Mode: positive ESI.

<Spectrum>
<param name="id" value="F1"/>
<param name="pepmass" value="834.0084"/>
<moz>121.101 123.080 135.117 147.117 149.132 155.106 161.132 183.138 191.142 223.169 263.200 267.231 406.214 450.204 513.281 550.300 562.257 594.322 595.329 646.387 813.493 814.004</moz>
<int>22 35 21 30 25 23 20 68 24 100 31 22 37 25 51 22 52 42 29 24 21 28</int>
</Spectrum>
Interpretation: Not annotated. Retention time: 14.0 min.

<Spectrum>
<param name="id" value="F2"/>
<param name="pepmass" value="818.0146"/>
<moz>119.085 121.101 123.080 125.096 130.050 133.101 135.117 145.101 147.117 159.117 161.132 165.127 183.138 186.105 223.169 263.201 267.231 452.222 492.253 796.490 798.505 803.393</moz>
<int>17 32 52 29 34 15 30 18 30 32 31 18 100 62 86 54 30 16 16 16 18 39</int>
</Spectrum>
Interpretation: Small ions: 159.117 C12H15+, 130.050 C5H8NO3+, 119.085 C9H11+. Retention time: 14.0 min.

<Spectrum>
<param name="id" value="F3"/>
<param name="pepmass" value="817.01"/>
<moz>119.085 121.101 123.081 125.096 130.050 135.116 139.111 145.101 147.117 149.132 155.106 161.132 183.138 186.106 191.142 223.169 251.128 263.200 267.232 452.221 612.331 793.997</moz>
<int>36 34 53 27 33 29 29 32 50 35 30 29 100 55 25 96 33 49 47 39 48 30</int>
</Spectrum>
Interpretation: Small ions: 119.085 C9H11+. Retention time: 14.0 min.

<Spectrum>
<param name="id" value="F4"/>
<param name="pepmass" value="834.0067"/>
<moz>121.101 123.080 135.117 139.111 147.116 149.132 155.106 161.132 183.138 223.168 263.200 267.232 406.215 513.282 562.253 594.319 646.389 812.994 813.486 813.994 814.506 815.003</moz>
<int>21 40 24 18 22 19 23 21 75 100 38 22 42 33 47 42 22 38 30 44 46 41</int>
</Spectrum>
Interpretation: Unassigned. Retention time: 14.0 min.

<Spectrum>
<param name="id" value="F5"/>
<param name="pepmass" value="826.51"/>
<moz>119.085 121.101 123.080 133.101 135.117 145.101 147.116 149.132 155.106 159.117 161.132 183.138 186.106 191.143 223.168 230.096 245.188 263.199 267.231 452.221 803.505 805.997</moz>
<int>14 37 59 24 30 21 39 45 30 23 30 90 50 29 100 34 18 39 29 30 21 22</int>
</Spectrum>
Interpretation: Small ions: 159.117 C12H15+, 119.085 C9H11+. Retention time: 13.9 min.

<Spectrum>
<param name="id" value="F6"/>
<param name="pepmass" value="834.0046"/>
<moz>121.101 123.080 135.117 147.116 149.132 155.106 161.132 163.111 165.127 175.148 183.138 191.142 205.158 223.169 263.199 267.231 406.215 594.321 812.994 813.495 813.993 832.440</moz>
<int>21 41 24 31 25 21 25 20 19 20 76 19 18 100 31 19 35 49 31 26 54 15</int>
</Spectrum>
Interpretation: No confident match or formula. Retention time: 13.9 min.

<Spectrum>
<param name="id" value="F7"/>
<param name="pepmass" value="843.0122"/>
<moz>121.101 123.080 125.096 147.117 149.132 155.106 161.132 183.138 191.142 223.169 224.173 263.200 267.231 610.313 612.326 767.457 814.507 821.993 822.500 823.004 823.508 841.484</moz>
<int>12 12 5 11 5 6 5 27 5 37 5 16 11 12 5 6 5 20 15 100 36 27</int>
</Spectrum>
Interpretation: Not annotated. Retention time: 14.0 min.

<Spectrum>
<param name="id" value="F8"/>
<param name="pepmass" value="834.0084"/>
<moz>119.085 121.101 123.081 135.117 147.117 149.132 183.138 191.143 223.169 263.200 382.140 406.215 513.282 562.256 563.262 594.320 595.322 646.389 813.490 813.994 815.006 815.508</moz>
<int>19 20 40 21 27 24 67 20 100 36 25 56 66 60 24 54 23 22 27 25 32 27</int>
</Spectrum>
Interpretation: Small ions: 119.085 C9H11+. Retention time: 14.0 min.

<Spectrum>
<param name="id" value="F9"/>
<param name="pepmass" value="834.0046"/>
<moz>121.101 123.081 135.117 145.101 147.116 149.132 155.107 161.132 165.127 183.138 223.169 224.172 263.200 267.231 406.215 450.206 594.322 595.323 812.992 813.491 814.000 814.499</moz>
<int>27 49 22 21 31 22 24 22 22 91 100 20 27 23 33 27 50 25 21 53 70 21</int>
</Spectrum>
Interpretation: No confident match or formula. Retention time: 13.9 min.

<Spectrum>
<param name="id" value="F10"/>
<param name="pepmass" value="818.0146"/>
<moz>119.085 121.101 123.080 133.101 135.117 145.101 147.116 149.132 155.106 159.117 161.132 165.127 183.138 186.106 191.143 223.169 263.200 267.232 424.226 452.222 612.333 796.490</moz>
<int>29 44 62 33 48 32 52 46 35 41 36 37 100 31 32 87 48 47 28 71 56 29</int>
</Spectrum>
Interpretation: Small ions: 119.085 C9H11+. Retention time: 13.9 min.

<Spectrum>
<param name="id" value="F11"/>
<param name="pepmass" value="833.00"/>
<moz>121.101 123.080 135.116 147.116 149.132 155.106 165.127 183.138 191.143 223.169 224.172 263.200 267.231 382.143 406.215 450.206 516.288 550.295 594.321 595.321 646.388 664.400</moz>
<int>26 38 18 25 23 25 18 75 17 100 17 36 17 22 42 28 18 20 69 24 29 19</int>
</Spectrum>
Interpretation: Not annotated. Retention time: 14.0 min.

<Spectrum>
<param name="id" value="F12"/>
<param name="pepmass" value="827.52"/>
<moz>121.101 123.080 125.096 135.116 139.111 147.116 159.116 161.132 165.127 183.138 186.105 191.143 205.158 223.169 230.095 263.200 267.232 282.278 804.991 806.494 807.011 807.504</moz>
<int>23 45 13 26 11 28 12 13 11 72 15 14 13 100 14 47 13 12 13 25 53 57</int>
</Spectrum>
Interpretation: Unassigned. Retention time: 14.0 min.

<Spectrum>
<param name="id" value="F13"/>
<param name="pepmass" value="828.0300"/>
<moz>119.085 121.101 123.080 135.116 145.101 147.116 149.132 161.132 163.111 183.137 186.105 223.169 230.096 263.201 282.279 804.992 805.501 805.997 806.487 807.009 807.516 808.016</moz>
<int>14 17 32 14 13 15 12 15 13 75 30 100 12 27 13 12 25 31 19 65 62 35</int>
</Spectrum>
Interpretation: Small ions: 119.085 C9H11+. Retention time: 14.0 min.

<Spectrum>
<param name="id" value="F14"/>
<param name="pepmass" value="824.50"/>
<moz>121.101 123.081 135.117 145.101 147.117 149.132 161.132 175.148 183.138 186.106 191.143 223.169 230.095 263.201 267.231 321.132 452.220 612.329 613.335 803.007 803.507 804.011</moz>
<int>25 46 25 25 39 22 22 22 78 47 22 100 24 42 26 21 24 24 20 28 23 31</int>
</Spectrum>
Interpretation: No annotation. Retention time: 13.9 min.

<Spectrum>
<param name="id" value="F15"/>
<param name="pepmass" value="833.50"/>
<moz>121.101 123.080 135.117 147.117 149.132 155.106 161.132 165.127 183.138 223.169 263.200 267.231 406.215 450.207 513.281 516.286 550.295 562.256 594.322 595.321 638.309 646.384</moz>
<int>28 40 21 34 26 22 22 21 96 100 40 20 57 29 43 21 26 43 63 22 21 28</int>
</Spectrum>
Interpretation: No annotation. Retention time: 14.0 min.

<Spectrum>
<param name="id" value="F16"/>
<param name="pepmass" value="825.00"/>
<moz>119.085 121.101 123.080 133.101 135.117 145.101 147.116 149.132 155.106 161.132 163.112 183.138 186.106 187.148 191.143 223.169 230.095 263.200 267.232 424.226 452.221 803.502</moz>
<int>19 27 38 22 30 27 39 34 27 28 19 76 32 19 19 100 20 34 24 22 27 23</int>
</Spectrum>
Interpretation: Small ions: 119.085 C9H11+. Retention time: 14.0 min.

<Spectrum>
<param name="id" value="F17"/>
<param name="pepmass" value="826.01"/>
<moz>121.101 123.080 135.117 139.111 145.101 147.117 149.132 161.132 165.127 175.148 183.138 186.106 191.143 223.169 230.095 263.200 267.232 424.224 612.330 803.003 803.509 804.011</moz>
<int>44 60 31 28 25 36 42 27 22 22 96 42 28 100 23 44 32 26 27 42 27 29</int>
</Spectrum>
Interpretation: Not annotated. Retention time: 13.9 min.

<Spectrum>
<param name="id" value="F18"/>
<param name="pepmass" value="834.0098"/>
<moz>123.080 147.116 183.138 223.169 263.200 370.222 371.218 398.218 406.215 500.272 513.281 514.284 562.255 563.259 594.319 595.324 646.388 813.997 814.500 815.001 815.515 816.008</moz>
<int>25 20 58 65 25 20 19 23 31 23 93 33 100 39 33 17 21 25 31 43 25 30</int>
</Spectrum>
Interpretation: No annotation. Retention time: 14.0 min.

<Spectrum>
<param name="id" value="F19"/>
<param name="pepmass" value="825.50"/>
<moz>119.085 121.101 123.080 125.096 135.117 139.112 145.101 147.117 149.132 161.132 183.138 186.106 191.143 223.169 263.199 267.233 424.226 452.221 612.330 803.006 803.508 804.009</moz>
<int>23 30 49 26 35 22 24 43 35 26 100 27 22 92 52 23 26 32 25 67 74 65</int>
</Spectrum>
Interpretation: Small ions: 119.085 C9H11+. Retention time: 13.9 min.

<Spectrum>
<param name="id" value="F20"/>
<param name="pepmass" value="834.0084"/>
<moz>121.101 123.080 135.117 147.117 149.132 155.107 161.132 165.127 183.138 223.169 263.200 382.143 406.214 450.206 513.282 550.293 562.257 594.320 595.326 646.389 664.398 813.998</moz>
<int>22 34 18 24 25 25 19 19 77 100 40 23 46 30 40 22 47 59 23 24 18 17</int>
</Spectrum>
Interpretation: Unknown. Retention time: 14.0 min.

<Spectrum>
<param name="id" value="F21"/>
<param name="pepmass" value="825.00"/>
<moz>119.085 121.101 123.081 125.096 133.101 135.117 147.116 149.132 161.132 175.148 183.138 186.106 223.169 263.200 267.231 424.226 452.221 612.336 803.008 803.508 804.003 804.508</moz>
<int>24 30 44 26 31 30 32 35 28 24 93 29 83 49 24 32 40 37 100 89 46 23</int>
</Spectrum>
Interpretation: Unassigned. Retention time: 13.9 min.

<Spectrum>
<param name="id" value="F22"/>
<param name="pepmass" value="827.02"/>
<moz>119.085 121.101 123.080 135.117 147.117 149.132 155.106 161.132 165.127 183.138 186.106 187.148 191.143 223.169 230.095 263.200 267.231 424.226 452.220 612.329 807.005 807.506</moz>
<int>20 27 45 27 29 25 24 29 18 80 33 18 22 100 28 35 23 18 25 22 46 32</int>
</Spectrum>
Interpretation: Small ions: 119.085 C9H11+. Retention time: 14.0 min.

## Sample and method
Source: Theonella swinhoei
Acquired on: Q Exactive
Preparation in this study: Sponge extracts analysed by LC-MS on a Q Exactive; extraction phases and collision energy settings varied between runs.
Dataset: Theonella swinhoei (white chemotype)
